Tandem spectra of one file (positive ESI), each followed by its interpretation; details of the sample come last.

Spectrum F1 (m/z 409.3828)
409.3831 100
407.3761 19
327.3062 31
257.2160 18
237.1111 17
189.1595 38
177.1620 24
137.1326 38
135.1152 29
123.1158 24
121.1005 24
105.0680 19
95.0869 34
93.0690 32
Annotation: Ion formula probably C30H49+. Observed at 13.0 min.

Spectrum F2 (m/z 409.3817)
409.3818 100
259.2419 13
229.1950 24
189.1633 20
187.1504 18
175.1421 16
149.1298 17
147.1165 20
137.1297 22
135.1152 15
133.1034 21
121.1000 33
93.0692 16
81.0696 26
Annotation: Ion formula C30H49+; adduct and structure open. Observed at 13.0 min.

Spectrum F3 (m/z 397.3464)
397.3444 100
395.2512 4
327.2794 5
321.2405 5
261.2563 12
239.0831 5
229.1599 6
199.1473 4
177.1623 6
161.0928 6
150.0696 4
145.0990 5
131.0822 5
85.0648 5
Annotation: Ion formula probably C28H45O+. Observed at 13.1 min.

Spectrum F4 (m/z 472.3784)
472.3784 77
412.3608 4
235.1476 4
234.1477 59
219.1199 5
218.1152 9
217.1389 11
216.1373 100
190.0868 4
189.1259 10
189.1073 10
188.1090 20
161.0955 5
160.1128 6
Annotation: Ion formula probably C30H50NO3+. Observed at 13.1 min.
Annotated peaks: 161.0955: C11H13O+; 189.1259: C13H17O+; 216.1373: C14H18NO+; 234.1477: C14H20NO2+; 235.1476: C18H19+; 472.3784: C30H50NO3+ precursor

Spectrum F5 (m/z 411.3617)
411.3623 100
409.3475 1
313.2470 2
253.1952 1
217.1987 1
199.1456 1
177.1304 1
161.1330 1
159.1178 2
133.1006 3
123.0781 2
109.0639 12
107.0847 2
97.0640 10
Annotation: Ion formula probably C29H47O+. Likely class: Steroids and steroid derivatives. Observed at 13.1 min.
Ranked candidates for C29H46O [M+H]+: Stigmasta-4,22-dien-3-one, CCC(C=CC(C)C1CCC2C3CCC4=CC(=O)CCC4(C)C3CCC12C)C(C)C: 14%; CC(C)=C(C)CCC(C)C1CCC2C3C(C)CC4=CC(=O)CCC4(C)C3CCC12C: 11%; C=C(C)C(C)(C)CCC(C)C1CCC2C3CCC4=CC(=O)CCC4(C)C3CCC12C: 6%; C=C(CCC(C)C1CCC2C3CCC4=CC(=O)CCC4(C)C3CCC12C)C(C)(C)C: 4%; not listed: 65%
Annotated peaks: 97.0640: C6H9O+; 107.0847: C8H11+; 109.0639: C7H9O+; 133.1006: C10H13+; 253.1952: C19H25+; 411.3623: C29H47O+ precursor

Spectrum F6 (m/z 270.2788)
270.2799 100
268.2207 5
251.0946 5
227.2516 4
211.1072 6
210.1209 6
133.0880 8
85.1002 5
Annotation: Ion formula probably C17H36NO+. Observed at 13.0 min.

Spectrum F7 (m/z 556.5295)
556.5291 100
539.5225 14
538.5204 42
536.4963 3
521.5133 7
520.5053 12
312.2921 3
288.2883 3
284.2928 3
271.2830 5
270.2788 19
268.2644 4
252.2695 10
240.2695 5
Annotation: Ion formula C34H70NO4+; adduct and structure open. Observed at 13.0 min.

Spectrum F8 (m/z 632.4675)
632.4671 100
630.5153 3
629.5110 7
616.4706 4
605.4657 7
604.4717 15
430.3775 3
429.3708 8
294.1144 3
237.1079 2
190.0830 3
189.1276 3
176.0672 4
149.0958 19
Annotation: Mass differences fit CO to 604.4717. Low-mass fragments fit 149.0958 C10H13O+. No confident formula. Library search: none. Observed at 13.0 min.

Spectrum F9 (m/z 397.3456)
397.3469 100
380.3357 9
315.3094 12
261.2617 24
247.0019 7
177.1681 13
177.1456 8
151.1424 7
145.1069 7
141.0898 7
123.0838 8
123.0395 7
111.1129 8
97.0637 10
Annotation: Ion formula probably C28H45O+. This scan alone may not settle the call. Observed at 13.1 min.

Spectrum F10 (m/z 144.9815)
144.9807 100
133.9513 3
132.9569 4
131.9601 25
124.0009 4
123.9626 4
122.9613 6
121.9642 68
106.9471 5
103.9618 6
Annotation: Likely inorganic or metal-containing ion. Observed at 13.1 min.

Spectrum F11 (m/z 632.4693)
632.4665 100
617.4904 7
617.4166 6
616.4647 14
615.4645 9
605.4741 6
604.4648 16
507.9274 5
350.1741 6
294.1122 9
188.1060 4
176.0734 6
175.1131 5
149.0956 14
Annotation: Low-mass fragments fit 149.0956 C10H13O+. No confident formula. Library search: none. Observed at 13.0 min.

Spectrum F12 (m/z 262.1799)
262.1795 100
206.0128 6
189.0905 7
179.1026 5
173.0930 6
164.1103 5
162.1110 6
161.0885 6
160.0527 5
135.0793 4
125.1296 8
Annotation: Ion formula probably C16H24NO2+. Observed at 13.1 min.

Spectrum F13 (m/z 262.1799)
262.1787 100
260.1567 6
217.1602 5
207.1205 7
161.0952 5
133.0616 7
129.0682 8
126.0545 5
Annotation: Ion formula probably C16H24NO2+. Observed at 13.0 min.

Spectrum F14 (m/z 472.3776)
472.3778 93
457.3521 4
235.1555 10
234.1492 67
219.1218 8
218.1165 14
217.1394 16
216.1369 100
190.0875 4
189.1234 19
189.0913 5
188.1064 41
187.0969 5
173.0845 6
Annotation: Ion formula probably C30H50NO3+. Observed at 13.1 min.
Annotated peaks: 188.1064: C12H14NO+; 189.0913: C12H13O2+; 216.1369: C14H18NO+; 218.1165: C13H16NO2+; 234.1492: C14H20NO2+; 472.3778: C30H50NO3+ precursor

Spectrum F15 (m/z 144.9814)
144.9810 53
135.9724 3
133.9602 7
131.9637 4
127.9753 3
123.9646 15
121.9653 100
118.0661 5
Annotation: Likely inorganic or metal-containing ion. Observed at 13.0 min.

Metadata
Species: Mus musculus
Instrument: maXis
Health: autism spectrum disorder model
Title: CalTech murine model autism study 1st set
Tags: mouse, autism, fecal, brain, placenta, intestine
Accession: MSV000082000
